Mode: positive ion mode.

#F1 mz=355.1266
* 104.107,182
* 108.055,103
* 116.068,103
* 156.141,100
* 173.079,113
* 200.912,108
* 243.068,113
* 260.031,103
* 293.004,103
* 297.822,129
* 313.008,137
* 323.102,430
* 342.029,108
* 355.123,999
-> Fragments with one fitting formula: 104.107 C5H14NO+. Often a marker: 104.107 (choline); isomers are possible. Formula: undetermined. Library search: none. Eluted at 3.9 min.

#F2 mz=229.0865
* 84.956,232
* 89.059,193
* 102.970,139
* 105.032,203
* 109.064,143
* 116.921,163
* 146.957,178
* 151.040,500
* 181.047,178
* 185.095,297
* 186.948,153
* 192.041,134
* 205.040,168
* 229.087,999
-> Neutral losses: C6H6 to 151.040. Ion formula C14H13O3+; adduct and structure open. This scan alone may not settle the call. Eluted at 4.2 min.

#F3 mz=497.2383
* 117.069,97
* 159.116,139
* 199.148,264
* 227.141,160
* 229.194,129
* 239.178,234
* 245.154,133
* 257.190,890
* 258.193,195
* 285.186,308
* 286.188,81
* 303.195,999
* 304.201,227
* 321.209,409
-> Best ion formula, uncertain: C25H37O10+. This scan alone may not settle the call. Confidence 0.84. Eluted at 4.0 min.

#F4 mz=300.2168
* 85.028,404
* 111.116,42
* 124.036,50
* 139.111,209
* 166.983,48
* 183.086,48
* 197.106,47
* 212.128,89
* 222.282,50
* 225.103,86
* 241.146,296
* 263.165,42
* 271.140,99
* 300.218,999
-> Fragments with one fitting formula: 85.028 C4H5O2+. Formula: undetermined. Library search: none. Eluted at 4.2 min.

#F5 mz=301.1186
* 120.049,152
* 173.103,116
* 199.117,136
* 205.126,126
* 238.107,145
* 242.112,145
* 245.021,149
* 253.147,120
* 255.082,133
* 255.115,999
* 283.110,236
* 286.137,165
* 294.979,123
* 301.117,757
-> Ion formula C16H17N2O4+; adduct and structure open. This scan alone may not settle the call. Eluted at 4.0 min.

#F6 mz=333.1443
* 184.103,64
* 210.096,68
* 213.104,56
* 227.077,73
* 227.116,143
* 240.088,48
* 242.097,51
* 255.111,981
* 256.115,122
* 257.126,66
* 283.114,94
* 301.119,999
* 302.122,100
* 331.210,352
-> Neutral losses: CH4O to 301.119. Best ion formula, uncertain: C17H21N2O5+. This scan alone may not settle the call. Eluted at 3.9 min.

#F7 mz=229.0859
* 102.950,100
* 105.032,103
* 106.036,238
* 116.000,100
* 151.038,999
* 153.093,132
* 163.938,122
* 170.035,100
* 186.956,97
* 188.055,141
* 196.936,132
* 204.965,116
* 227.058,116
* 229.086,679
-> Ion C14H13O3+, likely [M+H]+ of C14H12O3; structure open. Eluted at 4.2 min.

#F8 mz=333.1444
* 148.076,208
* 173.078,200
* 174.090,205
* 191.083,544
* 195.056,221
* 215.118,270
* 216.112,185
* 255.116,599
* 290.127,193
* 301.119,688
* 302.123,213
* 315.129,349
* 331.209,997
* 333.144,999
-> Neutral losses: CH4O to 301.119. Best ion formula, uncertain: C17H21N2O5+. This scan alone may not settle the call. Eluted at 3.9 min.

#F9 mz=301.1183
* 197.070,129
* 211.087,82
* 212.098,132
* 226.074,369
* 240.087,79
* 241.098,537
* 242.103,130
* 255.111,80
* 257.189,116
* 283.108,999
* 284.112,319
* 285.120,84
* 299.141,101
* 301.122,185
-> Neutral losses: H2O to 283.108, C2H4O2 to 241.098. Main product ions: 283.108 C16H15N2O3+, 241.098 C14H13N2O2+, 197.070 C12H9N2O+. Ion C16H17N2O4+, likely [M+H]+ of C16H16N2O4; structure open. Confidence 0.81. Eluted at 4.0 min.

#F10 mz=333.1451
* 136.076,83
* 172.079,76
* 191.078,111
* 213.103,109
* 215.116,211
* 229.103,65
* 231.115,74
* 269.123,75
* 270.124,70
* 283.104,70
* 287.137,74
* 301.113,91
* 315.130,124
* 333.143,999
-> Ion formula C17H21N2O5+; adduct and structure open. This scan alone may not settle the call. Eluted at 4.2 min.

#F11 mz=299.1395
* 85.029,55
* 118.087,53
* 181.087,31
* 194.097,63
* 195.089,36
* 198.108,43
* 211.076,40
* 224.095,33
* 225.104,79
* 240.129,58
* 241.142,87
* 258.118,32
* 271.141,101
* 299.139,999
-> Best ion formula, uncertain: C17H19N2O3+. This scan alone may not settle the call. Eluted at 4.2 min.

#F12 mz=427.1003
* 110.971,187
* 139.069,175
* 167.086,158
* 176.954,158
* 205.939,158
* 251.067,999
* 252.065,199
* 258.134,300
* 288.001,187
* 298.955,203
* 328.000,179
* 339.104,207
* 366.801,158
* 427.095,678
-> Neutral losses: C6H8O6 to 251.067. Fragments with one fitting formula: 167.086 C13H11+. Formula: undetermined. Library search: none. Eluted at 4.2 min.

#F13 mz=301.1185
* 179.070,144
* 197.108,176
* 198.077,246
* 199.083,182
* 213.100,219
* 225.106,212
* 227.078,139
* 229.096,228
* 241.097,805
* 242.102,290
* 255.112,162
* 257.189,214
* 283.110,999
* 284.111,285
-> Neutral losses: C2H4O2 to 241.097. Assigned ions: 255.112 C15H15N2O2+, 241.097 C14H13N2O2+, 229.096 C13H13N2O2+, 198.077 C9H12NO4+. Ion C16H17N2O4+, likely [M+H]+ of C16H16N2O4; structure open. Eluted at 4.0 min.

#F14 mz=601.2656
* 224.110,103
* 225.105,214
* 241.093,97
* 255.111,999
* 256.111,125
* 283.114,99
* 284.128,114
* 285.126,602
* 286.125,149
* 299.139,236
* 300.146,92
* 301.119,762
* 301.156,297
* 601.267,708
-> Assigned ions: 301.119 C16H17N2O4+, 299.139 C17H19N2O3+, 285.126 C21H17O+. Ion C33H37N4O7+, likely [M+H]+ of C33H36N4O7; structure open. Likely class: Tetrapyrroles and derivatives. Confidence 0.94. Eluted at 3.9 min.

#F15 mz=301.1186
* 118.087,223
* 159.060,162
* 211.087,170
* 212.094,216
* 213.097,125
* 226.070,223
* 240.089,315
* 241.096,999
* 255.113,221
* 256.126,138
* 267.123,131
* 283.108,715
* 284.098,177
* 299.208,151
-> Neutral losses: H2O to 283.108, CH2O2 to 255.113, C2H4O2 to 241.096. Peaks explained: 283.108 C16H15N2O3+, 241.096 C14H13N2O2+. Best ion formula, uncertain: C16H17N2O4+. Confidence 0.85. Eluted at 4.0 min.

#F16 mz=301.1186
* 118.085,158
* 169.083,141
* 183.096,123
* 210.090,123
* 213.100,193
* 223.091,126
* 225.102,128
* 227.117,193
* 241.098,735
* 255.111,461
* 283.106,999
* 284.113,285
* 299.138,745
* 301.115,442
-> Neutral losses: C2H4O2 to 241.098, C2H2O3 to 227.117. Ion formula C16H17N2O4+; adduct and structure open. This scan alone may not settle the call. Eluted at 4.1 min.

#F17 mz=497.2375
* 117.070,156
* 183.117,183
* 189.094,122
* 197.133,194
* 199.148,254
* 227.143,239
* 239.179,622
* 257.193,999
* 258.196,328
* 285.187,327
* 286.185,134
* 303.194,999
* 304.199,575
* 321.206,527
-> Neutral losses: C6H8O6 to 321.206. Fragments: 321.206 C19H29O4+, 303.194 C19H27O3+, 239.179 C18H23+, 227.143 C16H19O+, 199.148 C15H19+, 197.133 C15H17+. Ion C25H37O10+, likely [M+H]+ of C25H36O10; structure open. Confidence 0.84. Eluted at 4.0 min.

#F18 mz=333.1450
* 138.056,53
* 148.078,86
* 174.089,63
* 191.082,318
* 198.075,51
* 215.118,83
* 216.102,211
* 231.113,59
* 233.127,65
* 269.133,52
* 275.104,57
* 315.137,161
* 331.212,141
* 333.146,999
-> Formula: undetermined. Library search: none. Eluted at 3.9 min.

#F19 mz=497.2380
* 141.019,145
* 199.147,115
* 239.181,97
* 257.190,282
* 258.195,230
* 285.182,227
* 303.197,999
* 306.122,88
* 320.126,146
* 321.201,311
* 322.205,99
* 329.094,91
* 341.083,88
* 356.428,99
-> Ion formula C25H37O10+; adduct and structure open. This scan alone may not settle the call. Eluted at 4.1 min.

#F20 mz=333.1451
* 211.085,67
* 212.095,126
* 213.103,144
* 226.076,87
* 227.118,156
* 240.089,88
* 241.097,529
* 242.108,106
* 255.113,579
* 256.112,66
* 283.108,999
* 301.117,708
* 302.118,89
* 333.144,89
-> Neutral losses: CH4O to 301.117. Peaks explained: 301.117 C16H17N2O4+, 255.113 C15H15N2O2+, 241.097 C14H13N2O2+, 227.118 C14H15N2O+, 213.103 C13H13N2O+. Ion C17H21N2O5+, likely [M+H]+ of C17H20N2O5; structure open. Confidence 0.94. Eluted at 4.1 min.

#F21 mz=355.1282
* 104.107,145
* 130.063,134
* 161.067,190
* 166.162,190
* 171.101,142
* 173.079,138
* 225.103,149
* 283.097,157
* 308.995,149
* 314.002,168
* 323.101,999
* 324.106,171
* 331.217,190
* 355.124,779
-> Neutral losses: CH4O to 323.101. Fragments with one fitting formula: 171.101 C9H15O3+, 104.107 C5H14NO+. Formula: undetermined. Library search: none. Eluted at 4.0 min.

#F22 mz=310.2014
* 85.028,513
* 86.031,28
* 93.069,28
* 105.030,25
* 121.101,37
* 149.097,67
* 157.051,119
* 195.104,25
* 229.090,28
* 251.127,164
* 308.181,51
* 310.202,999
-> Neutral losses: C3H9N to 251.127. Ion formula C17H28NO4+; adduct and structure open. This scan alone may not settle the call. Confidence 0.98. Eluted at 4.2 min.

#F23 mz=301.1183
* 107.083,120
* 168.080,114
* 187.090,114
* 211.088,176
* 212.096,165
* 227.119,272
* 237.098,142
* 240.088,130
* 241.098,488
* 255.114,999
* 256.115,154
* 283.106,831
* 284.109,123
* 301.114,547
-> Neutral losses: H2O to 283.106. Formula: undetermined. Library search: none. Eluted at 4.1 min.

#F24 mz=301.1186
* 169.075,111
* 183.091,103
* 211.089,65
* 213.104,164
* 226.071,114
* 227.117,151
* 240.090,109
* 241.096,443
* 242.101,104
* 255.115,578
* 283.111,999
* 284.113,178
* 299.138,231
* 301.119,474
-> Neutral losses: C2H4O2 to 241.096, C5H8O4 to 169.075. Ion formula C16H17N2O4+; adduct and structure open. This scan alone may not settle the call. Eluted at 4.1 min.

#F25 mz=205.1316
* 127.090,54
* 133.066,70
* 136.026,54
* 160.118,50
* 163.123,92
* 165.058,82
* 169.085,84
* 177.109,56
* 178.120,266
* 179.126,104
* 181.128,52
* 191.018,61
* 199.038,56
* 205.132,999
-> Neutral losses: HCN to 178.120. Fragments with one fitting formula: 163.123 C10H15N2+. Formula: undetermined. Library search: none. Eluted at 4.3 min.

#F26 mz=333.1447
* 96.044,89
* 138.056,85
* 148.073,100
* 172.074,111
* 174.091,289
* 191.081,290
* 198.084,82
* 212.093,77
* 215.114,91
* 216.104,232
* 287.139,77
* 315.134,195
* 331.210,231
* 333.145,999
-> Neutral losses: H2O to 315.134, CH2O2 to 287.139. Main product ions: 315.134 C17H19N2O4+, 191.081 C10H11N2O2+, 174.091 C11H12NO+, 172.074 C11H10NO+. Best ion formula, uncertain: C17H21N2O5+. Confidence 0.57. Eluted at 3.9 min.

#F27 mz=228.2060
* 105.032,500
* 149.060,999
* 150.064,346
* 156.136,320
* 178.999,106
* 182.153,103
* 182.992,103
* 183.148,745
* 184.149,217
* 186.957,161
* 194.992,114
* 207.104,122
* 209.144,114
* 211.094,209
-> Neutral losses: C2H7N to 183.148. Formula: undetermined. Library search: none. Eluted at 3.8 min.

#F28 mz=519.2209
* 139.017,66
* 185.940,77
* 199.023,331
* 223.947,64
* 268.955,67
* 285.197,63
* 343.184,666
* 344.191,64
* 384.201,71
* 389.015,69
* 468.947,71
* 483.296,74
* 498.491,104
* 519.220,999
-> Ion formula C25H36NaO10+; adduct and structure open. This scan alone may not settle the call. Eluted at 4.0 min.

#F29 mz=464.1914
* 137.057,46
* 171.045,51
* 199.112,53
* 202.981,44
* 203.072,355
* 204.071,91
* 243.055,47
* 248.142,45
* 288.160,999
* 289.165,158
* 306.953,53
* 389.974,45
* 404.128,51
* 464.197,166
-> Peaks explained: 199.112 C14H15O+, 171.045 C11H7O2+. Best ion formula, uncertain: C23H30NO9+. Eluted at 4.3 min.

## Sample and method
Source: Homo sapiens
Acquired on: maXis 4G
Preparation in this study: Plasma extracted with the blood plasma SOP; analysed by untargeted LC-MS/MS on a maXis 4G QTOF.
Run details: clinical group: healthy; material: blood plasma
Study: Nobel twin study blood plasma
MassIVE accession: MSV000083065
